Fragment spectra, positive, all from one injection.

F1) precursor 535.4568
[447.3467, 5]
[415.2500, 19]
[285.2785, 6] [C18H37O2+]
[131.1066, 17] [C7H15O2+]
[117.0912, 5] [C6H13O2+]
[97.1015, 6] [C7H13+]
[90.0634, 5]
[89.0602, 100]
[87.0445, 10] [C4H7O2+]
[85.1017, 27] [C6H13+]
Which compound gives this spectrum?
Tentative composition C30H63O7+. This ion alone may not settle the call. RT = 6.2 min

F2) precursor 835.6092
[835.6104, 100] [C43H88NaO13+ (precursor)]
[133.0858, 1]
[117.0915, 1] [C6H13O2+]
[89.0602, 2] [C4H9O2+]
[87.0446, 1] [C4H7O2+]
[85.1025, 1]
Which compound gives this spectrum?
Likely formula C43H88O13 ([M+Na]+, ion C43H88NaO13+). Likely class: Organooxygen compounds. This ion alone may not settle the call. RT = 6.1 min

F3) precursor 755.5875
[257.2472, 14] [C16H33O2+]
[133.0859, 18]
[131.1066, 12] [C7H15O2+]
[117.0911, 31] [C6H13O2+]
[111.1171, 11] [C8H15+]
[99.1171, 10] [C7H15+]
[97.1015, 14] [C7H13+]
[89.0602, 100] [C4H9O2+]
[87.0445, 14] [C4H7O2+]
[85.1017, 60] [C6H13+]
Identity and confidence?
Likely formula C40H82O12 ([M+H]+, ion C40H83O12+). Likely class: Organooxygen compounds. RT = 6.0 min.
Chance of each structure for C40H82O12 [M+H]+: CCCCCCCCCCCCOCCOCCOCCOCCOCCOCCOCCOCCOCCOCCOCCOCCCCCC 30%; CCCCCCCCCCCCOCC(C)OCC(C)OCC(C)OCC(C)OCC(C)OCC(C)OCCOCCOCCOCCOCCO 8%; CCCCCCCCCCCCCCCCCCOCCOCCOCCOCCOCCOCCOCCOCCOCCOCCOCCO 3%; none of these 59%

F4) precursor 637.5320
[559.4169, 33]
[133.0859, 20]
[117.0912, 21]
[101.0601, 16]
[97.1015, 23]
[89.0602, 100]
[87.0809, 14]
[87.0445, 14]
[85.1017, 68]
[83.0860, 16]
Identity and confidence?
By mass alone: 117.0912 C6H13O2+, 101.0601 C5H9O2+, 97.1015 C7H13+, 89.0602 C4H9O2+, 87.0809 C5H11O+, 87.0445 C4H7O2+, 85.1017 C6H13+, 83.0860 C6H11+. Commonly read as 89.0602 (polyethylene glycol unit), though other structures fit. No formula scored well. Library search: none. RT = 6.3 min

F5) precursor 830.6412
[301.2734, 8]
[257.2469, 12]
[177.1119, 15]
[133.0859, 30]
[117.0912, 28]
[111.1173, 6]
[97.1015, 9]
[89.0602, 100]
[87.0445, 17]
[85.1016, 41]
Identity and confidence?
By mass alone: 117.0912 C6H13O2+, 111.1173 C8H15+, 97.1015 C7H13+, 89.0602 C4H9O2+, 87.0445 C4H7O2+, 85.1016 C6H13+. Commonly read as 89.0602 (polyethylene glycol unit), though other structures fit. No formula scored well. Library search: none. RT = 5.9 min

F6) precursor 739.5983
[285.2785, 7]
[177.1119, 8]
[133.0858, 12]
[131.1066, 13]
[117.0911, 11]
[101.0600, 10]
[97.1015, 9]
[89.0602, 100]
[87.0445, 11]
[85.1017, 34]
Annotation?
By mass alone: 131.1066 C7H15O2+, 117.0911 C6H13O2+, 101.0600 C5H9O2+, 97.1015 C7H13+, 89.0602 C4H9O2+, 87.0445 C4H7O2+, 85.1017 C6H13+. Commonly read as 89.0602 (polyethylene glycol unit), though other structures fit. No formula scored well. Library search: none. RT = 6.4 min

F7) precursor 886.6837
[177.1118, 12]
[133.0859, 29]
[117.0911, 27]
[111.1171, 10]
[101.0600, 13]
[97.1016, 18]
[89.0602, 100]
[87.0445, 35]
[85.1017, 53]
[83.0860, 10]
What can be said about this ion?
By mass alone: 117.0911 C6H13O2+, 111.1171 C8H15+, 101.0600 C5H9O2+, 97.1016 C7H13+, 89.0602 C4H9O2+, 87.0445 C4H7O2+, 85.1017 C6H13+, 83.0860 C6H11+. Commonly read as 89.0602 (polyethylene glycol unit), though other structures fit. No formula scored well. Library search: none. RT = 6.5 min

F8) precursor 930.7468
[285.2783, 16] [C18H37O2+]
[177.1118, 9]
[133.0859, 8]
[131.1066, 17] [C7H15O2+]
[117.0912, 14] [C6H13O2+]
[97.1015, 10] [C7H13+]
[89.0601, 100]
[87.0445, 11] [C4H7O2+]
[85.1016, 35] [C6H13+]
[83.0861, 7] [C6H11+]
What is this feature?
Tentative composition C49H104NO14+. RT = 6.9 min

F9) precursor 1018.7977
[285.2783, 13] [C18H37O2+]
[177.1120, 12] [C8H17O4+]
[133.0859, 15]
[131.1083, 8]
[117.0911, 23] [C6H13O2+]
[111.1184, 8]
[97.1015, 12] [C7H13+]
[89.0602, 100] [C4H9O2+]
[87.0445, 14] [C4H7O2+]
[85.1016, 38] [C6H13+]
What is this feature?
Likely formula C53H108O16 ([M+NH4]+, ion C53H112NO16+). RT = 6.7 min

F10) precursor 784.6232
[177.1119, 11]
[133.0859, 23]
[117.0912, 24] [C6H13O2+]
[111.1171, 12] [C8H15+]
[101.0601, 19] [C5H9O2+]
[97.1016, 16] [C7H13+]
[89.0602, 100]
[87.0445, 14] [C4H7O2+]
[85.1017, 55] [C6H13+]
[83.0861, 10] [C6H11+]
Identity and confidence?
Tentative composition C43H87NNaO9+. This ion alone may not settle the call. RT = 6.3 min

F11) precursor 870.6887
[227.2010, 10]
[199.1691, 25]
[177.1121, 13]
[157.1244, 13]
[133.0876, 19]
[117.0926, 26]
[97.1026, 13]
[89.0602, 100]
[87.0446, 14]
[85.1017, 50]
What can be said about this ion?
By mass alone: 89.0602 C4H9O2+, 87.0446 C4H7O2+, 85.1017 C6H13+. Commonly read as 89.0602 (polyethylene glycol unit), though other structures fit. No formula scored well. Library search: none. RT = 6.8 min

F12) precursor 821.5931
[821.5948, 100] [C42H86NaO13+ (precursor)]
[311.2938, 2] [C20H39O2+]
[177.1144, 1]
[133.0875, 1]
[117.0923, 1]
[112.0885, 1]
[89.0602, 3] [C4H9O2+]
[87.0455, 1]
[85.1025, 1]
What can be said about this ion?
Likely formula C42H86O13 ([M+Na]+, ion C42H86NaO13+). This ion alone may not settle the call. RT = 6.0 min

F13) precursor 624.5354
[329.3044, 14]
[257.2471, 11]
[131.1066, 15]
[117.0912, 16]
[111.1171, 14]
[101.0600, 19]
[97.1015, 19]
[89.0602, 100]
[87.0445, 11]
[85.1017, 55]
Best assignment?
Tentative formulas, best first: C41H70NO3+ 0.83. If C41H70NO3+: peaks explained: 329.3044 C20H41O3+, 257.2471 C16H33O2+, 131.1066 C7H15O2+, 117.0912 C6H13O2+, 111.1171 C8H15+, 101.0600 C5H9O2+, 97.1015 C7H13+, 87.0445 C4H7O2+, 85.1017 C6H13+. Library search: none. RT = 6.2 min

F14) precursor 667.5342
[589.4279, 32]
[169.1949, 13] [C12H25+]
[133.0859, 15]
[117.0912, 29] [C6H13O2+]
[111.1171, 16] [C8H15+]
[99.1172, 15] [C7H15+]
[97.1015, 22] [C7H13+]
[89.0602, 100]
[87.0445, 15] [C4H7O2+]
[85.1017, 95] [C6H13+]
Annotation?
Likely formula C36H74O10 ([M+H]+, ion C36H75O10+). Likely class: Organooxygen compounds. RT = 6.1 min.
Chance of each structure for C36H74O10 [M+H]+: CCCCCCCCCCCCOCC(C)OCC(C)OCC(C)OCC(C)OCC(C)OCC(C)OCCOCCOCCO 7%; CCCCCCCCCCCCOCCOCCOCCOCCOCCOCCOCCOCCOCCOCCCCCC 4%; CCCCCCCCCCCCOCCOCCOCCOC(C)COC(C)COC(C)COC(C)COC(C)COC(C)CO 4%; none of these 85%

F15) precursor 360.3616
[360.3619, 50] [C25H46N+ (precursor)]
[242.2841, 1]
[241.2715, 5]
[240.2682, 20] [C16H34N+]
[131.0702, 2]
[120.0889, 11]
[119.0856, 100] [C9H11+]
[117.0700, 3]
[91.0546, 5] [C7H7+]
[87.0445, 2]
What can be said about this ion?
[M]+ of C25H46N; a weak lead is (4-ethylphenyl)methyl-dimethyl-tetradecylazanium, CCCCCCCCCCCCCC[N+](C)(C)Cc1ccc(CC)cc1 or something close to it. Likely class: Benzene and substituted derivatives. RT = 6.1 min.
Chance of each structure for C25H46N [M]+: (4-ethylphenyl)methyl-dimethyl-tetradecylazanium, CCCCCCCCCCCCCC[N+](C)(C)Cc1ccc(CC)cc1 62%; none of these 38%

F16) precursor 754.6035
[309.2844, 21]
[285.2780, 16] [C18H37O2+]
[133.0858, 28]
[117.0911, 25] [C6H13O2+]
[101.0601, 26] [C5H9O2+]
[97.1015, 16] [C7H13+]
[89.0602, 100]
[87.0445, 19] [C4H7O2+]
[85.1017, 52] [C6H13+]
[83.0860, 16] [C6H11+]
Identity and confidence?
Tentative composition C40H84NO11+. RT = 6.6 min

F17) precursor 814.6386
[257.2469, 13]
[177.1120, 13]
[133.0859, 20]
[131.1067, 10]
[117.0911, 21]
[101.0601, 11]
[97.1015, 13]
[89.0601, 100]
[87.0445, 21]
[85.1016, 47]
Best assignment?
By mass alone: 131.1067 C7H15O2+, 117.0911 C6H13O2+, 101.0601 C5H9O2+, 97.1015 C7H13+, 89.0601 C4H9O2+, 87.0445 C4H7O2+, 85.1016 C6H13+. Commonly read as 89.0601 (polyethylene glycol unit), though other structures fit. No formula scored well. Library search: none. RT = 6.2 min

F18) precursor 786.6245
[301.2733, 7] [C18H37O3+]
[257.2472, 13] [C16H33O2+]
[177.1120, 15]
[133.0859, 32]
[117.0912, 23] [C6H13O2+]
[111.1171, 7] [C8H15+]
[97.1016, 10] [C7H13+]
[89.0602, 100]
[87.0445, 16] [C4H7O2+]
[85.1017, 37] [C6H13+]
Best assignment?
[M+NH4]+ of C41H84O12; a weak lead is CCCCCCCCCCCCCCOCC(C)OCC(C)OCC(C)OCC(C)OCC(C)OCCOCCOCCOCCOCCOCCO or something close to it. Likely class: Organooxygen compounds. RT = 5.9 min.
Chance of each structure for C41H84O12 [M+NH4]+: CCCCCCCCCCCCCCOCC(C)OCC(C)OCC(C)OCC(C)OCC(C)OCCOCCOCCOCCOCCOCCO 12%; none of these 88%

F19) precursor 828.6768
[329.3046, 35] [C20H41O3+]
[175.1328, 23] [C9H19O3+]
[133.0859, 24]
[117.0912, 49] [C6H13O2+]
[111.1171, 29] [C8H15+]
[97.1015, 43] [C7H13+]
[89.0602, 95]
[87.0809, 18] [C5H11O+]
[85.1017, 100] [C6H13+]
[83.0860, 28] [C6H11+]
What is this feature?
Likely formula C44H90O12 ([M+NH4]+, ion C44H94NO12+). RT = 6.8 min

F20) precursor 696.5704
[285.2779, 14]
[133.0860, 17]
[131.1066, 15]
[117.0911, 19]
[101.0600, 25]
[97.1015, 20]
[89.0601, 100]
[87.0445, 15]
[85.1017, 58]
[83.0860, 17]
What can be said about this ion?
By mass alone: 131.1066 C7H15O2+, 117.0911 C6H13O2+, 101.0600 C5H9O2+, 97.1015 C7H13+, 89.0601 C4H9O2+, 87.0445 C4H7O2+, 85.1017 C6H13+, 83.0860 C6H11+. Commonly read as 89.0601 (polyethylene glycol unit), though other structures fit. No formula scored well. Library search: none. RT = 6.4 min

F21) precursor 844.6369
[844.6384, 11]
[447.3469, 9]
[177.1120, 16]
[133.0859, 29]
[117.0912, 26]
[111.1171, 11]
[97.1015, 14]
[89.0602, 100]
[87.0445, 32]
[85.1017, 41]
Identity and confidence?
By mass alone: 117.0912 C6H13O2+, 111.1171 C8H15+, 97.1015 C7H13+, 89.0602 C4H9O2+, 87.0445 C4H7O2+, 85.1017 C6H13+. Commonly read as 89.0602 (polyethylene glycol unit), though other structures fit. No formula scored well. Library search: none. RT = 6.1 min

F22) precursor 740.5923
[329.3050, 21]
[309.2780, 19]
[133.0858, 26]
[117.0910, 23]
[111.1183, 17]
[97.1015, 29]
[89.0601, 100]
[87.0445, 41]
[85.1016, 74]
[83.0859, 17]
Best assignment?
By mass alone: 117.0910 C6H13O2+, 97.1015 C7H13+, 89.0601 C4H9O2+, 87.0445 C4H7O2+, 85.1016 C6H13+, 83.0859 C6H11+. Commonly read as 89.0601 (polyethylene glycol unit), though other structures fit. No formula scored well. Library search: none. RT = 6.5 min

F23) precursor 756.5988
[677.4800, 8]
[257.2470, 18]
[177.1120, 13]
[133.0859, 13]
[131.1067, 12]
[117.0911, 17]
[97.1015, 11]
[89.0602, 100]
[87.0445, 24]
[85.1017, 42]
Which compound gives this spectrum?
Tentative formulas, best first: C43H82NO9+ 0.81. Top candidate: [M+H]+ of C43H81NO9. If C43H82NO9+: peaks explained: 257.2470 C16H33O2+, 131.1067 C7H15O2+, 117.0911 C6H13O2+, 97.1015 C7H13+, 87.0445 C4H7O2+, 85.1017 C6H13+. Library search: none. RT = 6.1 min

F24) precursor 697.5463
[257.2470, 22] [C16H33O2+]
[177.1118, 10]
[133.0858, 12]
[131.1066, 14] [C7H15O2+]
[117.0911, 21] [C6H13O2+]
[99.1171, 8] [C7H15+]
[97.1015, 11] [C7H13+]
[89.0601, 100]
[87.0445, 9] [C4H7O2+]
[85.1017, 46] [C6H13+]
What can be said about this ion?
[M+H]+ of C37H76O11; a weak lead is CCCCCCCCCCCCCCCCCOCCOCCOCCOCCOCCOCCOCCOCCOCCOCCO or something close to it. Likely class: Organooxygen compounds. RT = 5.9 min

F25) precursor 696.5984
[313.3098, 14] [C20H41O2+]
[309.2785, 19] [C20H37O2+]
[133.0860, 13]
[131.1067, 18] [C7H15O2+]
[117.0912, 18] [C6H13O2+]
[97.1026, 10]
[89.0602, 100]
[87.0446, 16] [C4H7O2+]
[85.1017, 29] [C6H13+]
[83.0861, 10] [C6H11+]
Which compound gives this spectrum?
Likely formula C38H78O9 ([M+NH4]+, ion C38H82NO9+). This scan alone may not settle the call. RT = 7.0 min.
Chance of each structure for C38H78O9 [M+NH4]+: CCCCCCCCCCCCCCOCC(C)OCC(C)OCC(C)OCC(C)OCC(C)OCC(C)OCC(C)OCC(C)O (in silico) 15%; none of these 85%

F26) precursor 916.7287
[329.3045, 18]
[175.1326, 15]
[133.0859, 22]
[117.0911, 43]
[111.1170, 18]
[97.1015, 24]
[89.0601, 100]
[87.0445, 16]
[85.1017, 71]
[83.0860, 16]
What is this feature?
By mass alone: 117.0911 C6H13O2+, 111.1170 C8H15+, 97.1015 C7H13+, 89.0601 C4H9O2+, 87.0445 C4H7O2+, 85.1017 C6H13+, 83.0860 C6H11+. Commonly read as 89.0601 (polyethylene glycol unit), though other structures fit. No formula scored well. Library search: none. RT = 6.6 min

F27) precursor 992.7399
[257.2470, 12] [C16H33O2+]
[177.1120, 13] [C8H17O4+]
[161.1171, 8] [C8H17O3+]
[133.0859, 29]
[117.0911, 37] [C6H13O2+]
[111.1171, 6] [C8H15+]
[97.1015, 8] [C7H13+]
[89.0602, 100] [C4H9O2+]
[87.0445, 22] [C4H7O2+]
[85.1017, 36] [C6H13+]
Best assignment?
[M+NH4]+ of C50H102O17; a weak lead is CCCCCCCCCCCCCCCCCCOCCOCCOCCOCCOCCOCCOCCOCCOCCOCCOCCOCCOCCOCCOCCOCCO or something close to it. RT = 5.9 min.
Chance of each structure for C50H102O17 [M+NH4]+: CCCCCCCCCCCCCCCCCCOCCOCCOCCOCCOCCOCCOCCOCCOCCOCCOCCOCCOCCOCCOCCOCCO 51%; CC(C)CCCCCCCCCCCCCCCOCCOCCOCCOCCOCCOCCOCCOCCOCCOCCOCCOCCOCCOCCOCCOCCO 4%; none of these 45%

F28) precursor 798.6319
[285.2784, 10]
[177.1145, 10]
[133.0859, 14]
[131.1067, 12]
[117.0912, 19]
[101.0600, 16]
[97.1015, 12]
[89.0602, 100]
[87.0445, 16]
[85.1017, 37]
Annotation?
By mass alone: 131.1067 C7H15O2+, 117.0912 C6H13O2+, 101.0600 C5H9O2+, 97.1015 C7H13+, 89.0602 C4H9O2+, 87.0445 C4H7O2+, 85.1017 C6H13+. Commonly read as 89.0602 (polyethylene glycol unit), though other structures fit. No formula scored well. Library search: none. RT = 6.5 min

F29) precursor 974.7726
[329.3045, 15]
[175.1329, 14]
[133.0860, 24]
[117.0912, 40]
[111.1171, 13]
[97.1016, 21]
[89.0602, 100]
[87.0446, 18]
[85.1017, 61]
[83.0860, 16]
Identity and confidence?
By mass alone: 117.0912 C6H13O2+, 111.1171 C8H15+, 97.1016 C7H13+, 89.0602 C4H9O2+, 87.0446 C4H7O2+, 85.1017 C6H13+, 83.0860 C6H11+. Commonly read as 89.0602 (polyethylene glycol unit), though other structures fit. No formula scored well. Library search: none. RT = 6.8 min

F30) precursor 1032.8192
[329.3098, 12]
[285.2833, 11]
[175.1329, 14] [C9H19O3+]
[133.0859, 17]
[117.0911, 36] [C6H13O2+]
[97.1027, 21]
[89.0602, 100]
[87.0446, 16] [C4H7O2+]
[85.1017, 53] [C6H13+]
[83.0862, 14] [C6H11+]
Annotation?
Tentative composition C54H114NO16+. RT = 7.0 min

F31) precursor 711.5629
[301.2732, 17] [C18H37O3+]
[257.2470, 12] [C16H33O2+]
[133.0859, 10]
[131.1066, 11] [C7H15O2+]
[117.0911, 19] [C6H13O2+]
[111.1171, 10] [C8H15+]
[97.1015, 14] [C7H13+]
[89.0602, 100]
[87.0445, 10] [C4H7O2+]
[85.1017, 52] [C6H13+]
Best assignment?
Likely formula C38H78O11 ([M+H]+, ion C38H79O11+). Likely class: Organooxygen compounds. RT = 6.0 min.
Chance of each structure for C38H78O11 [M+H]+: CCCCCCCCCCCCOCCOCCOCCOCCOCCOCCOCCOCCOCCOCCOCCCCCC 15%; CCCCCCCCCCCCOCC(C)OCC(C)OCC(C)OCC(C)OCC(C)OCC(C)OCCOCCOCCOCCO 15%; CCCCCCCCCCCCCCCCCCOCCOCCOCCOCCOCCOCCOCCOCCOCCOCCO 10%; none of these 60%

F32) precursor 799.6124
[257.2469, 10] [C16H33O2+]
[177.1118, 10] [C8H17O4+]
[133.0858, 16]
[131.1065, 7] [C7H15O2+]
[117.0911, 26] [C6H13O2+]
[99.1171, 8] [C7H15+]
[97.1015, 10] [C7H13+]
[89.0601, 100] [C4H9O2+]
[87.0445, 13] [C4H7O2+]
[85.1016, 48] [C6H13+]
Identity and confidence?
Likely formula C42H86O13 ([M+H]+, ion C42H87O13+). RT = 6.0 min

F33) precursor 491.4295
[299.2938, 21] [C19H39O2+]
[133.0858, 25]
[117.0911, 18] [C6H13O2+]
[111.1170, 18] [C8H15+]
[103.0756, 54] [C5H11O2+]
[97.1015, 30] [C7H13+]
[89.0602, 50]
[87.0809, 43] [C5H11O+]
[85.1017, 100] [C6H13+]
[83.0860, 25] [C6H11+]
Annotation?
Likely formula C28H58O6 ([M+H]+, ion C28H59O6+). Likely class: Organooxygen compounds. RT = 6.3 min

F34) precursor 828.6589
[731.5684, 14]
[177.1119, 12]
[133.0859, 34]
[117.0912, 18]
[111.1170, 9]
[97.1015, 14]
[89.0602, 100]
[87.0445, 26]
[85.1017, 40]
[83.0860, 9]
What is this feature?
By mass alone: 117.0912 C6H13O2+, 111.1170 C8H15+, 97.1015 C7H13+, 89.0602 C4H9O2+, 87.0445 C4H7O2+, 85.1017 C6H13+, 83.0860 C6H11+. Commonly read as 89.0602 (polyethylene glycol unit), though other structures fit. No formula scored well. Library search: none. RT = 6.4 min

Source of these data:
Listed for the study as a whole: Homo sapiens, environmental samples
Mass spectrometer: Orbitrap (Q-Exactive)
Study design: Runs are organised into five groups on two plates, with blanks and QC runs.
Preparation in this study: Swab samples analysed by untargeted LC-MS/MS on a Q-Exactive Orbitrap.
Sample metadata: material: swab
